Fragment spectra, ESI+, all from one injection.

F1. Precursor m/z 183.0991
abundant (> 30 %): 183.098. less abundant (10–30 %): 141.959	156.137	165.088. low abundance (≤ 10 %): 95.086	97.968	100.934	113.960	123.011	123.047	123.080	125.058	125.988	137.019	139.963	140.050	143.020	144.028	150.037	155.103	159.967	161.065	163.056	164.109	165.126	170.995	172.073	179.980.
Best ion formula, uncertain: C6H11N6O+. A better scan would help confirm this. Eluted at 0.8 min.

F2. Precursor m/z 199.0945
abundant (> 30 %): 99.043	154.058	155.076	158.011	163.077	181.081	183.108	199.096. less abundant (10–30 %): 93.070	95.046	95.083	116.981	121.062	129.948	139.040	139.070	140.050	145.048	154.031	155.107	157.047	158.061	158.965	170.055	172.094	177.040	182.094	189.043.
Losses from the precursor: C3H6 to 157.047. By mass alone: 170.055 C6H8N3O3+, 139.040 C7H7O3+, 93.070 C7H9+. No formula scored well. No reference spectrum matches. Eluted at 0.8 min.

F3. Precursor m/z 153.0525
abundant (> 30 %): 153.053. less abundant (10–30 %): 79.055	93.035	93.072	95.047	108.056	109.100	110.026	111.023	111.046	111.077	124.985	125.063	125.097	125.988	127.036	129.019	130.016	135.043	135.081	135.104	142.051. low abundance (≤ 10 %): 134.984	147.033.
C6H10NaO3+; most likely C6H10O3 as [M+Na]+. No structure assigned. Some main peaks are unassigned, so the spectrum may be mixed. Eluted at 0.8 min.

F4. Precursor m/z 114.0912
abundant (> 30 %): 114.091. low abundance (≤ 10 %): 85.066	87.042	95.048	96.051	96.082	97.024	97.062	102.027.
Composition C6H12NO+; not identified further. A better scan would help confirm this. Eluted at 0.8 min.

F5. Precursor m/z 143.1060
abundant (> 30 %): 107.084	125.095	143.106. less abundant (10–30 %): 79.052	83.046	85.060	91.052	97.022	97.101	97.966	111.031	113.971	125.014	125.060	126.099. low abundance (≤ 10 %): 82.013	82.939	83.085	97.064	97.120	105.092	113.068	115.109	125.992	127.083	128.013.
Best ion formula, uncertain: C8H15O2+. Eluted at 0.9 min.

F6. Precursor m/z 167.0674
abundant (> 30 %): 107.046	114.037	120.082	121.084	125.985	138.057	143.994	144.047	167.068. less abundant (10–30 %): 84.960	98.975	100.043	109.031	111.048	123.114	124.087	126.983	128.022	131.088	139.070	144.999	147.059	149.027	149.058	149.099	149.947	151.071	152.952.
Losses from the precursor: H2O to 149.058, C2H4O2 to 107.046. No formula scored well. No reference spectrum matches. Eluted at 0.9 min.

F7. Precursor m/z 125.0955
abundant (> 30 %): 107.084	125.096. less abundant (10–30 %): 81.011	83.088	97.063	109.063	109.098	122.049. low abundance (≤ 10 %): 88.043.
Best ion formula, uncertain: C8H13O+. A better scan would help confirm this. Eluted at 0.9 min.

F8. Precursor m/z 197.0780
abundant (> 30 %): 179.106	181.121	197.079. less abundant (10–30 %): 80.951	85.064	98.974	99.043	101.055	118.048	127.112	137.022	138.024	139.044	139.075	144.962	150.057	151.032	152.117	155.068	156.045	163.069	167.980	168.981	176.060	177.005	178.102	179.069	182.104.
Best ion formula, uncertain: C8H14NaO4+. This spectrum alone may not be enough to confirm it. Some main peaks are unassigned, so the spectrum may be mixed. Eluted at 1.0 min.

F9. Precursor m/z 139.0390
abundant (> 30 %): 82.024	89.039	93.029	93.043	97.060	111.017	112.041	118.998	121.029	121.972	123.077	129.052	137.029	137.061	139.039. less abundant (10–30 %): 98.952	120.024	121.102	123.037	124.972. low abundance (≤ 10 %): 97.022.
C7H7O3+; most likely C7H6O3 as [M+H]+. No structure assigned. Some main peaks are unassigned, so the spectrum may be mixed. Eluted at 1.1 min.

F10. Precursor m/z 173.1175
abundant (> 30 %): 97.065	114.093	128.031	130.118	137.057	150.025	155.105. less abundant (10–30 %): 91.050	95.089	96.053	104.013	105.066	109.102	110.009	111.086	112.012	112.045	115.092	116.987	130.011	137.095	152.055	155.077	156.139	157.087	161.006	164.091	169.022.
Composition C9H17O3+; not identified further. Some main peaks are unassigned, so the spectrum may be mixed. Eluted at 1.1 min.

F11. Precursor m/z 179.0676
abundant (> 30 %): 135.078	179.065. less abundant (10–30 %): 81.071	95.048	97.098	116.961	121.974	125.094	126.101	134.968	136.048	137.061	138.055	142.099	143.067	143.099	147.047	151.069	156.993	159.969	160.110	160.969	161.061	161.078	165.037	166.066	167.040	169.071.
Losses from the precursor: CO2 to 135.078. By mass alone: 81.071 C6H9+. No formula scored well. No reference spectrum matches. Eluted at 1.1 min.

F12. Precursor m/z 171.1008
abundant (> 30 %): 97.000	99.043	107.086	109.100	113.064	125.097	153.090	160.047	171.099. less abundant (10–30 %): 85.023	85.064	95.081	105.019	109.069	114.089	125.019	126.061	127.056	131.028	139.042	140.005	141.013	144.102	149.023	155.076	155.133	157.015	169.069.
Losses from the precursor: H2O to 153.090, CH2O2 + H2O to 107.086. By mass alone: 107.086 C8H11+. No formula scored well. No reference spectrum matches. Eluted at 1.2 min.

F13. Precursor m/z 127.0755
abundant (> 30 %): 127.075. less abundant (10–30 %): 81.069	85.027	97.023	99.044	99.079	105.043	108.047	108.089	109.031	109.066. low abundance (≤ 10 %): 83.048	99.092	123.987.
Best ion formula, uncertain: C7H11O2+. A better scan would help confirm this. Eluted at 1.2 min.

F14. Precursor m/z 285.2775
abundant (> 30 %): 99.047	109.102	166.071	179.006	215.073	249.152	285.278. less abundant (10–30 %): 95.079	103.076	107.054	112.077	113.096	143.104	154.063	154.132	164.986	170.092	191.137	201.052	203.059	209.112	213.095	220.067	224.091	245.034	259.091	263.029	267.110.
Best ion formula, uncertain: C18H37O2+. A better scan would help confirm this. Some main peaks are unassigned, so the spectrum may be mixed. Eluted at 1.2 min.

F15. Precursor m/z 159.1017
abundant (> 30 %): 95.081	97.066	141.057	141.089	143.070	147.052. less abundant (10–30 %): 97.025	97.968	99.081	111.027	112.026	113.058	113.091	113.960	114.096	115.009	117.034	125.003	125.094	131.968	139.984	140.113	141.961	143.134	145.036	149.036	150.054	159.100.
Composition C8H15O3+; not identified further. Some main peaks are unassigned, so the spectrum may be mixed. Eluted at 1.2 min.

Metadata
Listed for the study as a whole: Homo sapiens, environmental samples
MS platform: maXis
Preparation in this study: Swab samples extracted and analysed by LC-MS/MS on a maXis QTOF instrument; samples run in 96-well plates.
Material: house floor surface
Title: Amazon skin and environmental samples
